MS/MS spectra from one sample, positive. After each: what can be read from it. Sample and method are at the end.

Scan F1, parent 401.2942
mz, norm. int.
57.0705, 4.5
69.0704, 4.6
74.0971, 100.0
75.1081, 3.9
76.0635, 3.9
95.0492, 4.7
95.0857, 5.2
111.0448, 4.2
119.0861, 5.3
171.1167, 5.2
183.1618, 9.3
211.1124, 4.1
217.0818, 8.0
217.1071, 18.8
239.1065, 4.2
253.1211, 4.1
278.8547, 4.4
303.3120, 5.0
Low-mass fragments fit 119.0861 C9H11+, 95.0857 C7H11+, 74.0971 C4H12N+. Formula: undetermined. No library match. Elutes at 8.3 min.

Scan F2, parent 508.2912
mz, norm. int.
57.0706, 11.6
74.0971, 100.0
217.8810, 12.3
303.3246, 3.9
The ion is C27H42NO8+. This scan alone may not settle the call. Estimated probability 0.91. Elutes at 8.4 min.
Annotated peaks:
74.0971 = C4H12N+
57.0706 = C4H9+

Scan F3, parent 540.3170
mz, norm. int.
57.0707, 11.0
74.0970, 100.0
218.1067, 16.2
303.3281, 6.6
Ion formula probably C28H46NO9+. Another ion of the same compound would help confirm this. Estimated probability 0.88. Elutes at 8.6 min.
Annotated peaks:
74.0970 = C4H12N+
57.0707 = C4H9+

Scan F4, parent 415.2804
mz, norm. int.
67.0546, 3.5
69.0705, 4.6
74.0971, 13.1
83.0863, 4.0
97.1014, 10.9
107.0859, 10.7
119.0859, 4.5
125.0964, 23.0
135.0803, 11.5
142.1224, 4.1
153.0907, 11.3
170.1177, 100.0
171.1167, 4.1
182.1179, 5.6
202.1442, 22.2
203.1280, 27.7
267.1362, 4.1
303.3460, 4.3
Ion formula probably C21H39N2O6+. Estimated probability 0.68. Elutes at 8.1 min.
Structure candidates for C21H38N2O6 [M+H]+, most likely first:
COC(=O)CCCCCCCC(=O)NCNC(=O)CCCCCCCC(=O)OC (in silico), p=0.12
other, p=0.88
Annotated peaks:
203.1280 = C10H19O4+
202.1442 = C10H20NO3+
182.1179 = C10H16NO2+
171.1167 = C13H15+
170.1177 = C9H16NO2+
153.0907 = C9H13O2+
142.1224 = C8H16NO+
135.0803 = C9H11O+
125.0964 = C8H13O+
119.0859 = C9H11+
107.0859 = C8H11+
97.1014 = C7H13+
83.0863 = C6H11+
74.0971 = C4H12N+
69.0705 = C5H9+

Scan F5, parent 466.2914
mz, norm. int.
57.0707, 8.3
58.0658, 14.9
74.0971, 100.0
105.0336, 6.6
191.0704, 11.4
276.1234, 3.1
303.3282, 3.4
Low-mass fragments fit 105.0336 C7H5O+, 74.0971 C4H12N+. Tentative formulas, best first: C24H40N3O6+, score 0.17. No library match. Elutes at 8.0 min.

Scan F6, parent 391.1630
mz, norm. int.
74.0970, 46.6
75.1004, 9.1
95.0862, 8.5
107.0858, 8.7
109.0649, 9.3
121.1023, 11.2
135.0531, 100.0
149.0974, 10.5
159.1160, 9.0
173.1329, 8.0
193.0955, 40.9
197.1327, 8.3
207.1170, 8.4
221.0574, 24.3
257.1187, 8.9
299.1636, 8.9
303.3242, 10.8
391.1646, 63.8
Ion formula probably C21H24N2NaO4+. Estimated probability 0.59. Elutes at 7.9 min.
Annotated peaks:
391.1646 = C21H24N2NaO4+ precursor
257.1187 = C16H17O3+
221.0574 = C13H10NaO2+
207.1170 = C16H15+
197.1327 = C15H17+
193.0955 = C8H14N2NaO2+
173.1329 = C13H17+
149.0974 = C10H13O+
135.0531 = C5H8N2NaO+
121.1023 = C9H13+
109.0649 = C7H9O+
107.0858 = C8H11+
95.0862 = C7H11+
74.0970 = C4H12N+

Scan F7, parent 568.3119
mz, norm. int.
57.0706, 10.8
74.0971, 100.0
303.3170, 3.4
Low-mass fragments fit 74.0971 C4H12N+. Tentative formulas, best first: C29H46NO10+, score 0.42. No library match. Elutes at 8.3 min.

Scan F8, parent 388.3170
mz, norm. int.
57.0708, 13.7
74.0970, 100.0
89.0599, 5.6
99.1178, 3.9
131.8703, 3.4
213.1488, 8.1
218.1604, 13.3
Low-mass fragments fit 89.0599 C4H9O2+, 74.0970 C4H12N+. Formula: undetermined. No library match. Elutes at 8.1 min.

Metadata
Source given for the study: environmental samples
Instrument: Q Exactive HF
Preparation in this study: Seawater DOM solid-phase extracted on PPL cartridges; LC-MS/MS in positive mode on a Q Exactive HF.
Extract: PPL solid-phase extraction
Material: seawater dissolved organic matter
Setting: ocean cast 43
Method: LC-MS/MS positive mode, Q Exactive HF
Project: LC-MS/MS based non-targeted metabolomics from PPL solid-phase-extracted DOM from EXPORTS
